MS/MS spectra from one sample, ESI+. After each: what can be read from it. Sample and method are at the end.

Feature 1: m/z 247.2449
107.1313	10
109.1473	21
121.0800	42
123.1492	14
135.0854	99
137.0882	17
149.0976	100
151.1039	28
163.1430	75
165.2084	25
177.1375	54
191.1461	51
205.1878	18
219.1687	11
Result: The ion is C18H31+. A better scan would help confirm this. Much of the strong signal is not assigned to this ion. It comes off at 1873 s.

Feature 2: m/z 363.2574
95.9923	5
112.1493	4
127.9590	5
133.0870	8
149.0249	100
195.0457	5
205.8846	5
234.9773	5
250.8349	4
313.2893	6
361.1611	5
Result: Ranked ion formulas (unconfirmed): C22H35O4+ (score 0.48, explains 47%). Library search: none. It comes off at 2036 s.

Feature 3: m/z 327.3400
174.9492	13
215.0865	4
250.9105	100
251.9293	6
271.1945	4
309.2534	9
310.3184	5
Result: The ion is C20H43N2O+. A better scan would help confirm this. Much of the strong signal is not assigned to this ion. It comes off at 2117 s.

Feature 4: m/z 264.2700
95.0605	10
111.1305	9
123.1255	5
135.1526	11
149.1862	5
163.1245	12
177.0711	8
247.2457	100 (C18H31+ (loss of NH3))
Result: Best ion formula, uncertain: C18H34N+. This ion alone may not settle the call. (p = 0.72). It comes off at 1902 s.

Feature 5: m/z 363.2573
95.9191	4
133.0872	8
149.0248	100 (C8H5O3+)
282.2795	5
317.3450	4
Result: Tentatively Diheptyl phthalate, CCCCCCCOC(=O)c1ccccc1C(=O)OCCCCCCC or a related isomer (C22H34O4, [M+H]+). Class: Benzene and substituted derivatives. (p = 0.66). It comes off at 1968 s.
Structure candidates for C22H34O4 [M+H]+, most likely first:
Diheptyl phthalate, CCCCCCCOC(=O)c1ccccc1C(=O)OCCCCCCC (18%)
Diisoheptyl phthalate, CC(C)CCCCOC(=O)c1ccccc1C(=O)OCCCCC(C)C (4%)
none of these (78%)

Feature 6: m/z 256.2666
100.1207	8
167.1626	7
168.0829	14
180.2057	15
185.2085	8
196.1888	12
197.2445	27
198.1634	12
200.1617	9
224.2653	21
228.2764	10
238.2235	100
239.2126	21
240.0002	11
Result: Best ion formula, uncertain: C16H34NO+. A better scan would help confirm this. Much of the strong signal is not assigned to this ion. It comes off at 2265 s.

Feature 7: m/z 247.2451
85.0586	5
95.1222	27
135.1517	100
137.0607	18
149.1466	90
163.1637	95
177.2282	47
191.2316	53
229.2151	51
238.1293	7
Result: The ion is C18H31+. A better scan would help confirm this. Much of the strong signal is not assigned to this ion. It comes off at 2073 s.

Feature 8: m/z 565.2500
120.9831	8
159.0829	9 (C11H11O+)
165.1394	6
179.0480	11 (C6H12O4P+)
215.1457	31 (C15H19O+)
223.0542	31 (C11H12O3P+)
271.2086	43 (C19H27O+)
279.1172	49 (C15H20O3P+)
335.1804	46 (C19H28O3P+)
377.0951	11 (C15H23O7P2+)
453.1259	35 (C21H27O7P2+)
509.1906	100 (C25H35O7P2+ (loss of C4H8))
527.9244	6
565.2535	92 (C29H43O7P2+ precursor)
Result: Best ion formula, uncertain: C29H43O7P2+. (p = 0.58). It comes off at 2246 s.

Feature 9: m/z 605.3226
159.0824	15 (C11H11O+)
213.1654	12 (C16H21+)
215.1455	35 (C15H19O+)
223.0536	24 (C11H12O3P+)
241.0658	8
243.1763	11 (C17H23O+)
269.1302	8
271.2083	78 (C19H27O+)
279.1174	100 (C15H20O3P+)
297.1279	12
335.1801	73 (C19H28O3P+)
399.1530	14 (C19H29O5P2+)
493.1979	8 (C25H35O6P2+)
605.3212	96 (C33H51O6P2+ precursor)
Result: Likely Bis (2,4-di-tert-butylphenyl) pentaerythritol diphosphite, CC(C)(C)c1ccc(OP2OCC3(CO2)COP(Oc2ccc(C(C)(C)C)cc2C(C)(C)C)OC3)c(C(C)(C)C)c1 or a close isomer (C33H50O6P2, [M+H]+). (p = 0.88). It comes off at 2134 s.
Structure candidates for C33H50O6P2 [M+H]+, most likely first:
Bis (2,4-di-tert-butylphenyl) pentaerythritol diphosphite, CC(C)(C)c1ccc(OP2OCC3(CO2)COP(Oc2ccc(C(C)(C)C)cc2C(C)(C)C)OC3)c(C(C)(C)C)c1 (40%)
none of these (60%)

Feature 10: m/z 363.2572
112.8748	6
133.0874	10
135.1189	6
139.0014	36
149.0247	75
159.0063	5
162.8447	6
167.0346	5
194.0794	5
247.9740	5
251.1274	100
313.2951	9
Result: The ion is C22H35O4+. A better scan would help confirm this. It comes off at 2099 s.

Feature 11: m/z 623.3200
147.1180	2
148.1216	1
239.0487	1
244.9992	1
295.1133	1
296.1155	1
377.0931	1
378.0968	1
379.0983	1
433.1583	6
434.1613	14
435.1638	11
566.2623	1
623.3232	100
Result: Best ion formula, uncertain: C33H51O7P2+. The selected precursor is its M+2 isotope peak. It comes off at 2203 s.

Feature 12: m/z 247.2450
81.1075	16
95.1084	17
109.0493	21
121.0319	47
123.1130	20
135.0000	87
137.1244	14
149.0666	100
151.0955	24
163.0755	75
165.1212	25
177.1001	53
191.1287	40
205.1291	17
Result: The ion is C18H31+. A better scan would help confirm this. Much of the strong signal is not assigned to this ion. It comes off at 2002 s.

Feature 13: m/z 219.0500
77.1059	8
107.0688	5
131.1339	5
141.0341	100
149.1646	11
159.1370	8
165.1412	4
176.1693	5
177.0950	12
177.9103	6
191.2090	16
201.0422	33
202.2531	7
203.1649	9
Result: Likely Diphenylsulfone, O=S(=O)(c1ccccc1)c1ccccc1 (C12H10O2S, [M+H]+). A better scan would help confirm this. (p = 0.84). It comes off at 2022 s.
Structure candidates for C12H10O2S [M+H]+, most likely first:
Diphenylsulfone, O=S(=O)(c1ccccc1)c1ccccc1 (84%)
none of these (16%)

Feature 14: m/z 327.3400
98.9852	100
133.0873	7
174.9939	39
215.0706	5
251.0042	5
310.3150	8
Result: The ion is C20H43N2O+. A better scan would help confirm this. It comes off at 2055 s.

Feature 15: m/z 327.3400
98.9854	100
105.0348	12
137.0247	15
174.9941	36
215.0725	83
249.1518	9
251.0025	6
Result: The ion is C20H43N2O+. A better scan would help confirm this. It comes off at 2116 s.

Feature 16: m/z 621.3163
241.1692	9
271.1654	12
279.0799	7
335.1727	19
340.2627	5
433.1678	28
453.1388	6
509.1912	40 (C25H35O7P2+)
565.2924	100 (C30H47O6P2+ (loss of C3H4O))
601.6139	4
Result: Ion C33H51O7P2+, likely [M+H]+ of C33H50O7P2; structure open. A better scan would help confirm this. (p = 0.89). It comes off at 1894 s.
Structure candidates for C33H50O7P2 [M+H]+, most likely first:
CC(C)(C)c1ccc(OP2OCC3(CO2)COP(=O)(Oc2ccc(C(C)(C)C)cc2C(C)(C)C)OC3)c(C(C)(C)C)c1 (29%)
CC(C)(C)c1ccc(OP2(=O)OCC3(CO2)COP(=O)(c2ccc(C(C)(C)C)cc2C(C)(C)C)OC3)c(C(C)(C)C)c1 (in silico) (3%)
none of these (68%)

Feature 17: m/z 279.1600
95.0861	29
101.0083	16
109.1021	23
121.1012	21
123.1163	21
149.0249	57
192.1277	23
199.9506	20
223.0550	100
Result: Small ions: 109.1021 C8H13+, 95.0861 C7H11+. No confident formula. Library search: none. It comes off at 2266 s.

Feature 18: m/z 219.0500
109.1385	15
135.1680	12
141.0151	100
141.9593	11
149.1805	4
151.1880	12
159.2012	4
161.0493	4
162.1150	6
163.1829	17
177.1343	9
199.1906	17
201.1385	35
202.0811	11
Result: The ion is C12H11O2S+. A better scan would help confirm this. Much of the strong signal is not assigned to this ion. It comes off at 1956 s.

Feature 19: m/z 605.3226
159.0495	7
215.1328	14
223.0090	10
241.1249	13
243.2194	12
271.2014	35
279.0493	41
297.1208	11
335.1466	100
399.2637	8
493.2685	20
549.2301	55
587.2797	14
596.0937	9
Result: The ion is C33H51O6P2+. A better scan would help confirm this. It comes off at 2136 s.

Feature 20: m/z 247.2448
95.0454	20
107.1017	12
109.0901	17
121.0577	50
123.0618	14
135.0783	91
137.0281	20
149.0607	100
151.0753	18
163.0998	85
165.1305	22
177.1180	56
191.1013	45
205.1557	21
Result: The ion is C18H31+. A better scan would help confirm this. Much of the strong signal is not assigned to this ion. It comes off at 1935 s.

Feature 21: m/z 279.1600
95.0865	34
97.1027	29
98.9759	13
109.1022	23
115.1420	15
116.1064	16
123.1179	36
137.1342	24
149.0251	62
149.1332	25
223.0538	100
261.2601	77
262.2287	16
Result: Small ions: 149.1332 C11H17+, 137.1342 C10H17+, 123.1179 C9H15+, 109.1022 C8H13+, 97.1027 C7H13+, 95.0865 C7H11+. No confident formula. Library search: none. It comes off at 2198 s.

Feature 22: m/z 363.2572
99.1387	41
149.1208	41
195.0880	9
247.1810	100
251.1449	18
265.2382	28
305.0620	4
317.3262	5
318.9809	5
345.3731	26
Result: Best ion formula, uncertain: C22H35O4+. A better scan would help confirm this. Much of the strong signal is not assigned to this ion. It comes off at 2102 s.

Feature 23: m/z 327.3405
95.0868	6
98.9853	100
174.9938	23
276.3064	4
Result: Best ion formula, uncertain: C20H43N2O+. A better scan would help confirm this. It comes off at 1985 s.

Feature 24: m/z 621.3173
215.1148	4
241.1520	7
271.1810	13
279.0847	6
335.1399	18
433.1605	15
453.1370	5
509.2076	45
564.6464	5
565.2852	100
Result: The ion is C33H51O7P2+. A better scan would help confirm this. It comes off at 2029 s.

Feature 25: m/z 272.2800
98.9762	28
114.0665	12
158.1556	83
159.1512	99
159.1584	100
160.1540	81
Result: No confident formula. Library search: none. It comes off at 1996 s.

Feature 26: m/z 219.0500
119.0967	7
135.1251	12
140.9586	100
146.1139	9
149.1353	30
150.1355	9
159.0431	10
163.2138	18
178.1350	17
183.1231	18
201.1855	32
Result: The ion is C12H11O2S+. A better scan would help confirm this. Much of the strong signal is not assigned to this ion. It comes off at 2147 s.

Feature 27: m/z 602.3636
166.0241	21 (C4H5N3NaO3+)
219.1766	13 (C15H23O+)
241.1584	2 (C15H22NaO+)
384.1931	17 (C19H27N3NaO4+)
602.3622	100 (C34H49N3NaO5+ precursor)
Result: Tentatively Cn1c(=O)n(Cc2cc(C(C)(C)C)c(O)c(C(C)(C)C)c2)c(=O)n(Cc2cc(C(C)(C)C)c(O)c(C(C)(C)C)c2)c1=O or a related isomer (C34H49N3O5, [M+Na]+). Class: Benzene and substituted derivatives. (p = 0.52). It comes off at 2089 s.
Structure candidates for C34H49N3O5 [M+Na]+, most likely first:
Cn1c(=O)n(Cc2cc(C(C)(C)C)c(O)c(C(C)(C)C)c2)c(=O)n(Cc2cc(C(C)(C)C)c(O)c(C(C)(C)C)c2)c1=O (46%)
none of these (54%)

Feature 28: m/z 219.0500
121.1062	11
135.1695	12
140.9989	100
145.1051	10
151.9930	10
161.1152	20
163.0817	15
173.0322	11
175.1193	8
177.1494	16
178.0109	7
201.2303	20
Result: The ion is C12H11O2S+. A better scan would help confirm this. Much of the strong signal is not assigned to this ion. It comes off at 1957 s.

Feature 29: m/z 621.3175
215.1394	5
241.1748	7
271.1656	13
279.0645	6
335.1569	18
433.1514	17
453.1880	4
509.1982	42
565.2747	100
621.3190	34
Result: The ion is C33H51O7P2+. A better scan would help confirm this. Much of the strong signal is not assigned to this ion. It comes off at 1962 s.

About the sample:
Organism or sample type: Mus musculus
Acquired on: LTQ Orbitrap Velos
Preparation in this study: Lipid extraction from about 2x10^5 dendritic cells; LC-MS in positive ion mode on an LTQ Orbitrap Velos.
Run details: material: dendritic cells; treatment: West Nile virus wild type (WNV-NY); method: lipidomics, positive mode, LTQ Orbitrap Velos; time: 4 h
Study: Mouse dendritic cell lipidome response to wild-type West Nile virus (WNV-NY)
